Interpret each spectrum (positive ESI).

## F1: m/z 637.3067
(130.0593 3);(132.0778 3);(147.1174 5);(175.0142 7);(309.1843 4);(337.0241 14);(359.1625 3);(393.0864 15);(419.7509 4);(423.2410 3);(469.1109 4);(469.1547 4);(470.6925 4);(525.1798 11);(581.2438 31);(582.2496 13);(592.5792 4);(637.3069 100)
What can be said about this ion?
No confident formula. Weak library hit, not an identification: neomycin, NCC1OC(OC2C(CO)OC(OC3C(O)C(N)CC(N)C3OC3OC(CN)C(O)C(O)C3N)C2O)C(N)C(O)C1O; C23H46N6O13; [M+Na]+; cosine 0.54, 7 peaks. Retention 10.8 min.

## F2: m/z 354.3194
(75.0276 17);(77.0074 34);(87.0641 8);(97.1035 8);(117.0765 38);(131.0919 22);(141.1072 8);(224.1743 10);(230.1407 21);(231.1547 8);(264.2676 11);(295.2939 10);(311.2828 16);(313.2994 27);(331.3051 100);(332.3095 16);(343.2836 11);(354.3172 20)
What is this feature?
No confident formula. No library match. Retention 10.8 min.

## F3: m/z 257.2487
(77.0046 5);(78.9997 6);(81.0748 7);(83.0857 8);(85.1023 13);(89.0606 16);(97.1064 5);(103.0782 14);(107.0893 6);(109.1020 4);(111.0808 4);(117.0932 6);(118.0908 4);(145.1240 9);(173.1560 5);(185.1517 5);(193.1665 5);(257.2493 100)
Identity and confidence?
The ion is C16H33O2+. Retention 10.8 min.

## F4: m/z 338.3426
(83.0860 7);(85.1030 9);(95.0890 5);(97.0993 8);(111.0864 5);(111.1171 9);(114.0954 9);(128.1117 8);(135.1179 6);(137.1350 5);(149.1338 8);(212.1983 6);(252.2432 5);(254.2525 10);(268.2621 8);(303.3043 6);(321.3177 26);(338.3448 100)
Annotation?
The ion is C22H44NO+. Retention 10.9 min.

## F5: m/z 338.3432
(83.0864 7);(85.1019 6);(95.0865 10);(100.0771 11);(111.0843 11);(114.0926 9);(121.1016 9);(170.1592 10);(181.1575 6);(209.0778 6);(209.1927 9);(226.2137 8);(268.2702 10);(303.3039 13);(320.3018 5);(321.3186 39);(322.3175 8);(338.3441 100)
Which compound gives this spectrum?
Probably FA 22:1 amide, C22H43NO, as [M+H]+. Retention 10.9 min.

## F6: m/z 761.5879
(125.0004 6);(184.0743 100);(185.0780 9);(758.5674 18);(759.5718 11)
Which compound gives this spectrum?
A weak lead: PC 34:1, C42H82NO8P, [M+H]+. The selected precursor is its M+1 isotope peak. (p = 0.70). Retention 10.9 min.

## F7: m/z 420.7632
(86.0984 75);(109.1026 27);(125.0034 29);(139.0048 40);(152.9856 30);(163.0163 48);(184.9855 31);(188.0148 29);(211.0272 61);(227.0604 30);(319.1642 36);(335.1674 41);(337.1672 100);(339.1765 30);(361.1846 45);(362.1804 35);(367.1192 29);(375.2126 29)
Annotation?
No confident formula. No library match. Retention 10.9 min.

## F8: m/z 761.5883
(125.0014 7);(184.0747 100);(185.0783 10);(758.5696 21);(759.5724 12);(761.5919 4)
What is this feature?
A weak lead: PC 34:1, C42H82NO8P, [M+H]+. The selected precursor is its M+1 isotope peak. (p = 0.68). Retention 11.0 min.

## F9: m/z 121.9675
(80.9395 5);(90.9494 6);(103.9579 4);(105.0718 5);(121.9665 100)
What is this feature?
Likely inorganic or metal-containing ion. (p = 0.65). Retention 11.0 min.

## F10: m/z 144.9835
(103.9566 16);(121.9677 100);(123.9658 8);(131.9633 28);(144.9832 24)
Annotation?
Tentative composition C5H2N2NaS+. This spectrum alone may not be enough to confirm it. Some main peaks are unassigned, so the spectrum may be mixed. Retention 11.0 min.

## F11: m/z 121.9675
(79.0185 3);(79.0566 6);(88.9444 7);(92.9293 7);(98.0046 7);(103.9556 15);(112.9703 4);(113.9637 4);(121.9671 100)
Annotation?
Likely inorganic or metal-containing ion. (p = 0.65). Retention 11.0 min.

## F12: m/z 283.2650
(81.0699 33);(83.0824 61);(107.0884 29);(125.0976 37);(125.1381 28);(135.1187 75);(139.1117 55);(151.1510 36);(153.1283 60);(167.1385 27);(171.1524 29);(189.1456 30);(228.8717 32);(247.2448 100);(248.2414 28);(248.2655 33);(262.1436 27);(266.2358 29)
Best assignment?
Tentative composition C18H35O2+. Retention 11.0 min.

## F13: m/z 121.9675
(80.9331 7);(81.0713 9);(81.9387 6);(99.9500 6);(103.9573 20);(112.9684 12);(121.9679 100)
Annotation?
Likely inorganic or metal-containing ion. (p = 0.65). Retention 11.0 min.

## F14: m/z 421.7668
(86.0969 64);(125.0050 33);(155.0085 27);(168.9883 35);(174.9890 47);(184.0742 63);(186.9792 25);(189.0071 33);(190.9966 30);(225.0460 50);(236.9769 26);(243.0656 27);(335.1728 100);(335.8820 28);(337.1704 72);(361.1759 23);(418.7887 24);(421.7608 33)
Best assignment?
No confident formula. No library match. Retention 11.1 min.

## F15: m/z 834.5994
(124.9990 6);(146.9830 10);(184.0751 100) <C5H15NO4P+>;(502.3250 4);(577.5226 5) <C37H69O4+>;(830.5712 5);(832.5829 14);(834.5989 22) <C48H85NO8P+ precursor>
What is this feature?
Probably PC 40:6, C48H84NO8P, as [M+H]+. (p = 0.89). Retention 11.1 min.

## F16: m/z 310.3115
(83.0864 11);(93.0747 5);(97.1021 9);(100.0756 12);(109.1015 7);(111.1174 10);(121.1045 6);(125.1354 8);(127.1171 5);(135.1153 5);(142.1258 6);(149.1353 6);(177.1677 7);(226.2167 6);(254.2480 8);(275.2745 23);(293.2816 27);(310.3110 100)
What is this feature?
The ion is C20H40NO+. Retention 11.2 min.

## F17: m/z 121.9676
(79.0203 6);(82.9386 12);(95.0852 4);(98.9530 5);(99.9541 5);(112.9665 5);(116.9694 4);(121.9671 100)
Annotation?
Likely inorganic or metal-containing ion. (p = 0.65). Retention 11.2 min.

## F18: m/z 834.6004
(86.0986 6);(124.9998 5) <C2H6O4P+>;(184.0753 100) <C5H15NO4P+>;(577.5144 9);(832.5964 9);(834.6032 23)
What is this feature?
Probably PC 40:6, C48H84NO8P, as [M+H]+. (p = 0.89). Retention 11.2 min.

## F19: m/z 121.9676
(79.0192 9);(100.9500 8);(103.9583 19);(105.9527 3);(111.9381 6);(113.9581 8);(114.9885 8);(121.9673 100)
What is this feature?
Likely inorganic or metal-containing ion. (p = 0.65). Retention 11.2 min.

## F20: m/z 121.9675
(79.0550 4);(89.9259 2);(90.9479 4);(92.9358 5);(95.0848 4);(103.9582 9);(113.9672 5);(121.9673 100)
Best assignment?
Likely inorganic or metal-containing ion. (p = 0.65). Retention 11.2 min.

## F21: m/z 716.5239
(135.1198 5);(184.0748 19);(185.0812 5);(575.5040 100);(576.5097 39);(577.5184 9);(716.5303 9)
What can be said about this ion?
The ion is C39H75NO8P+. Retention 11.2 min.

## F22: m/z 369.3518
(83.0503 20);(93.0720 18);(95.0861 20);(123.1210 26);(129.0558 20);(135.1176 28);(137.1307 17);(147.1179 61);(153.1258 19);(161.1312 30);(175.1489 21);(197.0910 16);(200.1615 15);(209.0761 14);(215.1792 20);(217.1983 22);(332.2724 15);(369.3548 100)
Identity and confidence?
The ion is C27H45+. Retention 11.3 min.

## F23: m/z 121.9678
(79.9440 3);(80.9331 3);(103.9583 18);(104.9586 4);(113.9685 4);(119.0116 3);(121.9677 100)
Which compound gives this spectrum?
Likely inorganic or metal-containing ion. (p = 0.65). Retention 11.3 min.

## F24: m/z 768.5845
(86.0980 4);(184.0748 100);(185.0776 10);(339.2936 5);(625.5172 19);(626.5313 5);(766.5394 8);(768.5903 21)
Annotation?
Tentative composition C44H81NO7P+. The selected precursor is its M+2 isotope peak. (p = 0.85). Retention 11.3 min.

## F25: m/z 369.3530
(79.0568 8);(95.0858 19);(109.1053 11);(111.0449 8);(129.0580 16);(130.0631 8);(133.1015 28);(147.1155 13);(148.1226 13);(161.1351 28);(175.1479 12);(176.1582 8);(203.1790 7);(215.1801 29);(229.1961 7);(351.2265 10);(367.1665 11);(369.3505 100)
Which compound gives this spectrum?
No confident formula. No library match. Retention 11.3 min.

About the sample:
Organism or sample type: Mus musculus
MS platform: maXis 4G
Preparation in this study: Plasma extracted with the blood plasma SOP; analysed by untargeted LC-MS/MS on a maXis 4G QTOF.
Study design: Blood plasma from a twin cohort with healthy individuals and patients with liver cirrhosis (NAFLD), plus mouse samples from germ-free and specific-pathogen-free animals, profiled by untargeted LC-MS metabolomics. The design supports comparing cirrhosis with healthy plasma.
Group: specific-pathogen-free mouse
Data set: Nobel twin study blood plasma
